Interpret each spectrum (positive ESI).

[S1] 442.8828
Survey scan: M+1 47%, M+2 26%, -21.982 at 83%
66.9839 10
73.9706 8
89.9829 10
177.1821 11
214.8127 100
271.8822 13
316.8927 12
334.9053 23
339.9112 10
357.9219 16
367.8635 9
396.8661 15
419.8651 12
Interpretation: Likely inorganic or metal-containing ion. RT = 15.8 min CE 35.

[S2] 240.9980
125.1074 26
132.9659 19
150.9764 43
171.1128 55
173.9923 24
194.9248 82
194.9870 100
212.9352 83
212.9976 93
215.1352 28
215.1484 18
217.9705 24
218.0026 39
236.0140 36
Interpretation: Unknown. The spectrum may be mixed. RT = 16.5 min CE 35.

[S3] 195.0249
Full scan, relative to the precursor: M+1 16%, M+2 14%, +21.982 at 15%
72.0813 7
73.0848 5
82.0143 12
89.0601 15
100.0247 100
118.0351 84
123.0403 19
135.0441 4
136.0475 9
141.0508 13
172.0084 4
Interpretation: Unassigned. RT = 15.7 min CE 35.

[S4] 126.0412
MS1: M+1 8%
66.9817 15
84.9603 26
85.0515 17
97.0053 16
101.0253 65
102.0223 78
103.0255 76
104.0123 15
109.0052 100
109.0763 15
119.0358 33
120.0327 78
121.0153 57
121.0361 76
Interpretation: Not annotated. RT = 15.7 min CE 35.

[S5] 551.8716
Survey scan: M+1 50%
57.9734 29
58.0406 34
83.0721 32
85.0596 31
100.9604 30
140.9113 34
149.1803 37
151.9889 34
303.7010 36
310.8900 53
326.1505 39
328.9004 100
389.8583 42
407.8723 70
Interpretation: Likely inorganic or metal-containing ion. RT = 14.9 min CE 35.

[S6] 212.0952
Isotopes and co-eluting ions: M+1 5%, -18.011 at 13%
58.0659 1 C3H8N+ (loss of C4H10O4S)
59.0500 1 C3H7O+ (loss of C4H11NO3S)
70.0657 1 C4H8N+ (loss of C3H10O4S)
72.0814 6 C4H10N+ (loss of C3H8O4S)
90.0918 11 C4H12NO+ (loss of C3H6O3S)
95.0495 1 C6H7O+ (loss of CH11NO3S)
123.0111 8 C3H7O3S+ (loss of C4H11NO)
141.0002 1
141.0216 1 C3H9O4S+ (loss of C4H9N)
168.0689 4 C5H14NO3S+ (loss of C2H4O)
212.0949 100 C7H18NO4S+ precursor
Interpretation: Composition C7H18NO4S+; not identified further. RT = 16.3 min CE 35.
Ranked candidates for C7H17NO4S [M+H]+: 0.30 C[N+](C)(CCO)CCCS(=O)(=O)[O-]; 0.70 something else

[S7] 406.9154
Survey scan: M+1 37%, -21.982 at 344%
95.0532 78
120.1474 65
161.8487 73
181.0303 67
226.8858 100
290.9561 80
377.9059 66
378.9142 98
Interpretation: Likely inorganic or metal-containing ion. RT = 15.8 min CE 35.

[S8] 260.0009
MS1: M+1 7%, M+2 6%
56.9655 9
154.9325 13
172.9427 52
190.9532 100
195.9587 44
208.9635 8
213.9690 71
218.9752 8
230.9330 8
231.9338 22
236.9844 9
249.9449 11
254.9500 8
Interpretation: Likely inorganic or metal-containing ion. RT = 15.6 min CE 35.

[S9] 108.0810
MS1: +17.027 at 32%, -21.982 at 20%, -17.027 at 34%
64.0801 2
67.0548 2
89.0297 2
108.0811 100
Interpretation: Ion formula probably C7H10N+. May be an in-source fragment. RT = 15.9 min CE 35.

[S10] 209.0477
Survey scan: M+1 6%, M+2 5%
55.0186 23 C3H3O+ (loss of C4H10O4S)
57.0343 76 C3H5O+ (loss of C4H8O4S)
63.0270 100 C2H7S+ (loss of C5H6O5)
71.0134 15 C3H3O2+ (loss of C4H10O3S)
75.0446 6 C3H7O2+ (loss of C4H6O3S)
89.0238 70 C3H5O3+ (loss of C4H8O2S)
119.0340 92 C4H7O4+ (loss of C3H6OS)
145.0093 6
147.0295 5 C5H7O5+ (loss of C2H6S)
163.0201 7
209.0478 82 C7H13O5S+ precursor
Interpretation: Ion formula probably C7H13O5S+. RT = 15.1 min CE 35.
Ranked candidates for C7H13O5S [M]+: 0.09 C[S+](C)CC(C(=O)O)C(O)C(=O)O (in silico); 0.07 C[S+](C)CC(O)C(O)C(=O)C(=O)O (in silico); 0.84 something else

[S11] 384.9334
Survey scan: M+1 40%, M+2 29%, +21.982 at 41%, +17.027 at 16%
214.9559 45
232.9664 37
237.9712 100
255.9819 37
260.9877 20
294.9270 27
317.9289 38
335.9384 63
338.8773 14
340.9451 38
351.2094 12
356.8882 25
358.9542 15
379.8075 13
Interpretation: Likely inorganic or metal-containing ion. RT = 15.8 min CE 35.

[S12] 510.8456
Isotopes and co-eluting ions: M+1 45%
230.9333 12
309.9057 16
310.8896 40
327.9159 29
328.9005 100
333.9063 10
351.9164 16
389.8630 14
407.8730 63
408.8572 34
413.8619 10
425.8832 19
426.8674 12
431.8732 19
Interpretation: Likely inorganic or metal-containing ion. RT = 14.6 min CE 35.

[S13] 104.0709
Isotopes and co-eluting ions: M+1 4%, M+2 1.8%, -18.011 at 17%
51.0106 9
57.0342 12 C3H5O+ (loss of CH5NO)
58.0659 95 C3H8N+ (loss of CH2O2)
60.0815 72 C3H10N+ (loss of CO2)
62.9296 14
73.9433 7
86.0606 55 C4H8NO+ (loss of H2O)
87.0445 15 C4H7O2+ (loss of NH3)
93.0418 7
104.0709 100 C4H10NO2+ precursor
Interpretation: Likely formula C4H9NO2 ([M+H]+, ion C4H10NO2+). RT = 15.0 min CE 35.

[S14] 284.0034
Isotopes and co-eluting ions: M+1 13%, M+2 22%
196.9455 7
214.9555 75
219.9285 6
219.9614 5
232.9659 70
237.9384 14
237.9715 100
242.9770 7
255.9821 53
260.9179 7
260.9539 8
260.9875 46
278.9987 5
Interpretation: Likely inorganic or metal-containing ion. RT = 16.6 min CE 35.

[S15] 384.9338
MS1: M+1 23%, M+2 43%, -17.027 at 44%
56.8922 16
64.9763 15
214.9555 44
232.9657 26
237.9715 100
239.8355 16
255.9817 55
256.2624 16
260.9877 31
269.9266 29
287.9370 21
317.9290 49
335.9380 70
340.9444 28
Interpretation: Likely inorganic or metal-containing ion. RT = 14.4 min CE 35.

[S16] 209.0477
55.0186 17 C3H3O+ (loss of C4H10O4S)
57.0343 73 C3H5O+ (loss of C4H8O4S)
58.0672 9
63.0270 100 C2H7S+ (loss of C5H6O5)
71.0134 18 C3H3O2+ (loss of C4H10O3S)
89.0238 54 C3H5O3+ (loss of C4H8O2S)
100.0522 11
119.0341 93 C4H7O4+ (loss of C3H6OS)
124.0922 10
131.1370 10
144.8102 11
145.0092 13
163.0200 14
209.0476 77 C7H13O5S+ precursor
Interpretation: Ion formula probably C7H13O5S+. RT = 16.1 min CE 35.
Ranked candidates for C7H13O5S [M]+: 0.09 C[S+](C)CC(C(=O)O)C(O)C(=O)O (in silico); 0.07 C[S+](C)CC(O)C(O)C(=O)C(=O)O (in silico); 0.84 something else

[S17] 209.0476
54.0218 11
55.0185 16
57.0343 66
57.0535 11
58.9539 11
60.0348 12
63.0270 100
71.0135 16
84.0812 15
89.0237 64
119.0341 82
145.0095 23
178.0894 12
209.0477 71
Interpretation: Small ions: 119.0341 C4H7O4+, 89.0237 C3H5O3+. RT = 16.5 min CE 35.

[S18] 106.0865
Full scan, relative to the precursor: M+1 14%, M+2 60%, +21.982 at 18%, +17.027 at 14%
50.0751 9
55.0165 8
60.0452 18 C2H6NO+ (loss of C2H6O)
64.9555 21
70.0658 55 C4H8N+ (loss of 2 H2O)
88.0762 88 C4H10NO+ (loss of H2O)
106.0865 100 C4H12NO2+ precursor
Interpretation: Likely Diethanolamine, OCCNCCO or a close isomer (C4H11NO2, [M+H]+). RT = 15.7 min CE 35.
Ranked candidates for C4H11NO2 [M+H]+: 0.45 Diethanolamine, OCCNCCO; 0.55 something else

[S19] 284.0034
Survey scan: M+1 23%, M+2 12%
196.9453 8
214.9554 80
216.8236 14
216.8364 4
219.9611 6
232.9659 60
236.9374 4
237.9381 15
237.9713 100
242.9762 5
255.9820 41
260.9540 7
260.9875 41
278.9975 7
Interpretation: Likely inorganic or metal-containing ion. RT = 16.0 min CE 35.

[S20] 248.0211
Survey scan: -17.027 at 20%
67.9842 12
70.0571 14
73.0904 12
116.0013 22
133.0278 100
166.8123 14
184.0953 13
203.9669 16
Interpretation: Tentative formulas, best first: C11H7ClN3O2+, score 0.09. RT = 14.5 min CE 35.

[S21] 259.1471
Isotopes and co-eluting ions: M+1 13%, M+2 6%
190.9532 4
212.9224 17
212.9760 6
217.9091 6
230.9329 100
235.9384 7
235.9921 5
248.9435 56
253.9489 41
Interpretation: Likely inorganic or metal-containing ion. RT = 15.8 min CE 35.

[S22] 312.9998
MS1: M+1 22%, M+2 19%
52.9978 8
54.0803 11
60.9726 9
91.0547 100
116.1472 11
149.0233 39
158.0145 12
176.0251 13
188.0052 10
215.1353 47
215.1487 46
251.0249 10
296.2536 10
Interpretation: Small ions: 149.0233 C8H5O3+, 91.0547 C7H7+. Possible markers: 149.0233 (phthalate), 91.0547 (benzyl or tropylium). RT = 15.1 min CE 35.

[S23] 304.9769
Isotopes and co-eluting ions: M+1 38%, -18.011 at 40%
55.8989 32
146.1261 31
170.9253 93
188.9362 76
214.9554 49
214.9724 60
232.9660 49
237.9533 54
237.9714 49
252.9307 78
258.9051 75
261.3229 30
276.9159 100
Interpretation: Likely inorganic or metal-containing ion. RT = 16.2 min CE 35.

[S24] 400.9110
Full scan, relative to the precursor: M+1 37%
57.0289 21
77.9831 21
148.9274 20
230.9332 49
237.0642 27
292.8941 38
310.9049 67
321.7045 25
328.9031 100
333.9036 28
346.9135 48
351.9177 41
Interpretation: Likely inorganic or metal-containing ion. RT = 16.2 min CE 35.

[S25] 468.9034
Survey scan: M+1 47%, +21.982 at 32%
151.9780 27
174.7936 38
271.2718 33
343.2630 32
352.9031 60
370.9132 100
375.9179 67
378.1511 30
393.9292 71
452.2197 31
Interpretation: Likely inorganic or metal-containing ion. RT = 15.8 min CE 35.

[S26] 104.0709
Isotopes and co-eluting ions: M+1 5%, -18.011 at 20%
55.9352 7
57.0342 10 C3H5O+ (loss of CH5NO)
58.0659 73 C3H8N+ (loss of CH2O2)
60.0815 69 C3H10N+ (loss of CO2)
62.9297 10
64.0026 9
65.0527 6
72.0898 7
86.0605 57 C4H8NO+ (loss of H2O)
100.0101 7
104.0710 100 C4H10NO2+ precursor
Interpretation: [M+H]+ of C4H9NO2, probably 3-aminoisobutanoic acid, CC(CN)C(=O)O. RT = 15.8 min CE 35.
Ranked candidates for C4H9NO2 [M+H]+: 0.71 3-aminoisobutanoic acid, CC(CN)C(=O)O; 0.29 something else

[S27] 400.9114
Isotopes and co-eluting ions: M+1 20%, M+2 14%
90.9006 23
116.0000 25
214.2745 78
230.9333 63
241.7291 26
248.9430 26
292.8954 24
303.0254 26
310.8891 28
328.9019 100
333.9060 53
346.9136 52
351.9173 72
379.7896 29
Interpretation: Likely inorganic or metal-containing ion. RT = 15.3 min CE 35.

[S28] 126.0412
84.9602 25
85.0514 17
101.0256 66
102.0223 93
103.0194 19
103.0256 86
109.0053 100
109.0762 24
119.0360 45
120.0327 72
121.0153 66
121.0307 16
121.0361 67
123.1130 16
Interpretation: Unassigned. RT = 16.1 min CE 35.

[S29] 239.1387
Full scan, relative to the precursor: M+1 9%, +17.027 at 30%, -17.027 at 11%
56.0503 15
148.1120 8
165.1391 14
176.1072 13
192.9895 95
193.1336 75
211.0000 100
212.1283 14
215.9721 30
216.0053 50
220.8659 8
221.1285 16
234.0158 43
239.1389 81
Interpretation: Ion formula probably C12H19N2O3+. Some main peaks are unassigned, so the spectrum may be mixed. RT = 16.3 min CE 35.

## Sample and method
Mass spectrometer: Q Exactive
Study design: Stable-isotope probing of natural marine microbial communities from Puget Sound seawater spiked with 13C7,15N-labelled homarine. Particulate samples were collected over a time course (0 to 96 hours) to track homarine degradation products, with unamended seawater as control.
Time: 96 hours
Material: marine particulate matter on filter
Dose: 90 nM
Latitude and longitude as deposited: 48.15 N, 123.01 W
Method: HILIC positive mode DDA
Setting: Puget Sound seawater, 8 m depth, summer
Treatment: 13C7,15N-labelled homarine
Study: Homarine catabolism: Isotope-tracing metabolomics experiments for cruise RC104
